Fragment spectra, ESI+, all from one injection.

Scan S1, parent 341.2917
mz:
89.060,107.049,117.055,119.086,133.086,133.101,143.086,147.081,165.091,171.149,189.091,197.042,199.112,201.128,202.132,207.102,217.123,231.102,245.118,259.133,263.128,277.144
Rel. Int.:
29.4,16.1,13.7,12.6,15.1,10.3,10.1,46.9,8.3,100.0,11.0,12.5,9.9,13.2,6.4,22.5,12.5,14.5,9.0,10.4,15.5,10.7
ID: The ion at 171.149 would be the monomer if this is a proton-bound dimer. Fragments with one fitting formula: 171.149 C9H19N2O+, 133.101 C10H13+, 133.086 C6H13O3+, 119.086 C9H11+, 117.055 C5H9O3+, 107.049 C7H7O+, 89.060 C4H9O2+. It comes off at 5.6 min.

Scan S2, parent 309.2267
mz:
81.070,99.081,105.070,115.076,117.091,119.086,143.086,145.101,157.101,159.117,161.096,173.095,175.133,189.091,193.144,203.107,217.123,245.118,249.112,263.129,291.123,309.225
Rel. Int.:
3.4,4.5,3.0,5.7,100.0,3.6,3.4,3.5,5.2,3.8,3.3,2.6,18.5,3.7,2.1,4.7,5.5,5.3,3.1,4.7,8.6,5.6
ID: Fragments with one fitting formula: 117.091 C6H13O2+. It comes off at 5.4 min.

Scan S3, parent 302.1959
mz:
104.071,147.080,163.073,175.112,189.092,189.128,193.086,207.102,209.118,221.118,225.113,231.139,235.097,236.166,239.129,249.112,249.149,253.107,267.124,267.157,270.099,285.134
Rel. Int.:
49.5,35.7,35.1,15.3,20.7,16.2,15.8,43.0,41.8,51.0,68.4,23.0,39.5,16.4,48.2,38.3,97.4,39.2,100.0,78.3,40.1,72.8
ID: Fragments with one fitting formula: 104.071 C4H10NO2+. It comes off at 5.4 min.

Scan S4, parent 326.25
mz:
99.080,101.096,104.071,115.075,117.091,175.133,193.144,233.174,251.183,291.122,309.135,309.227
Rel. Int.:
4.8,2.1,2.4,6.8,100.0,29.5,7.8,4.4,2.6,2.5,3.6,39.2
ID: Fragments with one fitting formula: 117.091 C6H13O2+, 115.075 C6H11O2+. It comes off at 5.4 min.

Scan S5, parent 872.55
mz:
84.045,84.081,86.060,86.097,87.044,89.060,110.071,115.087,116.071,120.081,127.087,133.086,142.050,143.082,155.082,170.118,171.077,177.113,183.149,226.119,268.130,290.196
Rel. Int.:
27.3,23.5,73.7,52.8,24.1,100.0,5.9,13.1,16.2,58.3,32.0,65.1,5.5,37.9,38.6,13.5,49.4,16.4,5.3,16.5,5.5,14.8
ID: Fragments with one fitting formula: 171.077 C7H11N2O3+, 170.118 C9H16NO2+, 155.082 C7H11N2O2+, 143.082 C6H11N2O2+, 142.050 C6H8NO3+, 133.086 C6H13O3+, 127.087 C6H11N2O+, 120.081 C8H10N+, 116.071 C5H10NO2+, 115.087 C5H11N2O+, 110.071 C5H8N3+, 89.060 C4H9O2+, 87.044 C4H7O2+, 86.097 C5H12N+, 86.060 C4H8NO+, 84.081 C5H10N+, 84.045 C4H6NO+. It comes off at 5.3 min.

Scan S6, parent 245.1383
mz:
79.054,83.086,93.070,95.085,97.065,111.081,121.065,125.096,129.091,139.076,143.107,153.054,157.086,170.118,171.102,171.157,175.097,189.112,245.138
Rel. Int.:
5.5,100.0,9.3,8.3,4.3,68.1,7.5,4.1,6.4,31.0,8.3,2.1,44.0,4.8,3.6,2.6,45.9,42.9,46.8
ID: Fragments with one fitting formula: 157.086 C8H13O3+, 143.107 C8H15O2+, 139.076 C8H11O2+, 129.091 C7H13O2+, 111.081 C7H11O+, 95.085 C7H11+, 93.070 C7H9+, 83.086 C6H11+, 79.054 C6H7+. It comes off at 5.5 min.

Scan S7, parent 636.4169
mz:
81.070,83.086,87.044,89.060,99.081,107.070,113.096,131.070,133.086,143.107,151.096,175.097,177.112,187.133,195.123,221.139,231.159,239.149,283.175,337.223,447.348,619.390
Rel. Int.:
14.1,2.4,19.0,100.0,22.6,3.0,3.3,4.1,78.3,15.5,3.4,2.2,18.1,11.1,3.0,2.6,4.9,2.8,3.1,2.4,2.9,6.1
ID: Fragments with one fitting formula: 143.107 C8H15O2+, 133.086 C6H13O3+, 99.081 C6H11O+, 89.060 C4H9O2+, 87.044 C4H7O2+, 81.070 C6H9+. It comes off at 5.5 min.

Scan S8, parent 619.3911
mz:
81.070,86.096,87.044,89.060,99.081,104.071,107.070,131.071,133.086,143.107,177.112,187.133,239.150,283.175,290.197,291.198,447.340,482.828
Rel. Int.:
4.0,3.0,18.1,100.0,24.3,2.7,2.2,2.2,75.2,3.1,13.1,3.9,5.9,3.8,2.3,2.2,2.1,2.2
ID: Fragments with one fitting formula: 133.086 C6H13O3+, 99.081 C6H11O+, 89.060 C4H9O2+, 87.044 C4H7O2+. It comes off at 5.5 min.

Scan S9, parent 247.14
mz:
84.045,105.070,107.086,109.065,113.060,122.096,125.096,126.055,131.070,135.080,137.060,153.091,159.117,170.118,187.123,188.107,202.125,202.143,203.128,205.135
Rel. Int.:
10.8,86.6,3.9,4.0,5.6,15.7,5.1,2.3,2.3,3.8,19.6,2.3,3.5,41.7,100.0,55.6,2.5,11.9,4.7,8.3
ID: Fragments with one fitting formula: 170.118 C9H16NO2+, 137.060 C8H9O2+, 125.096 C8H13O+, 122.096 C8H12N+, 113.060 C6H9O2+, 105.070 C8H9+, 84.045 C4H6NO+. It comes off at 5.6 min.

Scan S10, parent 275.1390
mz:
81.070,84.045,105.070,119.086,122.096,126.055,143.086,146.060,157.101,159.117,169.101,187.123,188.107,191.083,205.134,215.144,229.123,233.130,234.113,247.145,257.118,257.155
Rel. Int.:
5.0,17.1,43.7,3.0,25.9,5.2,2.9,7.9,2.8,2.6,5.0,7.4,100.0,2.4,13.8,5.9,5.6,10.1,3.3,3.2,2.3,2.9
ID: Fragments with one fitting formula: 169.101 C13H13+, 126.055 C6H8NO2+, 122.096 C8H12N+, 105.070 C8H9+, 84.045 C4H6NO+. It comes off at 5.6 min.

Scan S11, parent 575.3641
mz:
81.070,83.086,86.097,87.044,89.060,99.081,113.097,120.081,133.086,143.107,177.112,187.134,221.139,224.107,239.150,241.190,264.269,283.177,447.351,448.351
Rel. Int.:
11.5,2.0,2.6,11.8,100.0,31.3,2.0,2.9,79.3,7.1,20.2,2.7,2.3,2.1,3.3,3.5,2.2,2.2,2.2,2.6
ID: Fragments with one fitting formula: 143.107 C8H15O2+, 133.086 C6H13O3+, 99.081 C6H11O+, 89.060 C4H9O2+, 87.044 C4H7O2+, 81.070 C6H9+. It comes off at 5.4 min.

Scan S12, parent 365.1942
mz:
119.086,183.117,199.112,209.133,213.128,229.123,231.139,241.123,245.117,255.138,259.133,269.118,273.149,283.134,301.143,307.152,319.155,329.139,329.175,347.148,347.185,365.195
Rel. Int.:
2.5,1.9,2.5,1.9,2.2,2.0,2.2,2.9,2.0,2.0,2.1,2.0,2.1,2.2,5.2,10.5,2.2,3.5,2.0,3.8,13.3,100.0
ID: Fragments with one fitting formula: 119.086 C9H11+. It comes off at 5.5 min.

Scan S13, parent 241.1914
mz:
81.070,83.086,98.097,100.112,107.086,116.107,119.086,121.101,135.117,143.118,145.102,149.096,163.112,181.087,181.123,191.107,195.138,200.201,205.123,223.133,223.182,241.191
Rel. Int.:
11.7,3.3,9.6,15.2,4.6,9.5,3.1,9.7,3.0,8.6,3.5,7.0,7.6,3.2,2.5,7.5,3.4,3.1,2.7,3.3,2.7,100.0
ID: The ion at 121.101 would be the monomer if this is a proton-bound dimer. Fragments with one fitting formula: 143.118 C7H15N2O+, 135.117 C10H15+, 121.101 C9H13+, 119.086 C9H11+, 116.107 C6H14NO+, 107.086 C8H11+, 100.112 C6H14N+, 98.097 C6H12N+, 83.086 C6H11+, 81.070 C6H9+. It comes off at 5.4 min.

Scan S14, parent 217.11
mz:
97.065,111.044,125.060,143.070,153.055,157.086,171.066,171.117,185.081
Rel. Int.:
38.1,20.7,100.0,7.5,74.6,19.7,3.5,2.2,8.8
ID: Fragments with one fitting formula: 97.065 C6H9O+. It comes off at 5.3 min.

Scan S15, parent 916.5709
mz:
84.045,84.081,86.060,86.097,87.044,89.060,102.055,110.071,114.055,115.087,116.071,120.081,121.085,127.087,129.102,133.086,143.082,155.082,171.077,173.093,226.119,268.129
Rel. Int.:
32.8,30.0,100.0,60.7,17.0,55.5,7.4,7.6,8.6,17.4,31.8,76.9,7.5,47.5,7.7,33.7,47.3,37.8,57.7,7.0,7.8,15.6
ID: Fragments with one fitting formula: 173.093 C7H13N2O3+, 171.077 C7H11N2O3+, 155.082 C7H11N2O2+, 143.082 C6H11N2O2+, 133.086 C6H13O3+, 129.102 C6H13N2O+, 127.087 C6H11N2O+, 120.081 C8H10N+, 116.071 C5H10NO2+, 115.087 C5H11N2O+, 114.055 C5H8NO2+, 110.071 C5H8N3+, 102.055 C4H8NO2+, 89.060 C4H9O2+, 87.044 C4H7O2+, 86.097 C5H12N+, 86.060 C4H8NO+, 84.081 C5H10N+, 84.045 C4H6NO+. It comes off at 5.4 min.

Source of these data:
Source given for the study: environmental samples
Acquired on: Q Exactive
Preparation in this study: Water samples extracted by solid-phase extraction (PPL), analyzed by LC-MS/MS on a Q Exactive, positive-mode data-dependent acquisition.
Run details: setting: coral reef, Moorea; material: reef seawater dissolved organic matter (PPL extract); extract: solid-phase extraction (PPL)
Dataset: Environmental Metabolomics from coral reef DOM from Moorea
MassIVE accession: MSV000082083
